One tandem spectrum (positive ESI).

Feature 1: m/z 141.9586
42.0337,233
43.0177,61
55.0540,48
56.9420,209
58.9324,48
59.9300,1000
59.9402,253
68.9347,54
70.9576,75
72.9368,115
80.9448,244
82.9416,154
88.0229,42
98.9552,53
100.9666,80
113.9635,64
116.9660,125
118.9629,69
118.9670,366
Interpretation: Likely inorganic or metal-containing ion. (p = 0.80). RT = 13.7 min Energy setting: 35.

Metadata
Organism: Homo sapiens
Mass spectrometer: Thermo Orbitrap Fusion Lumos Tribrid
Material: bone marrow serum
Time: day 28 after CAR T infusion
Method: reversed-phase positive
Clinical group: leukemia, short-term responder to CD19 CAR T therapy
Treatment: CD19 CAR T cell therapy
Run details: sample source: Bone marrow serum
Dataset: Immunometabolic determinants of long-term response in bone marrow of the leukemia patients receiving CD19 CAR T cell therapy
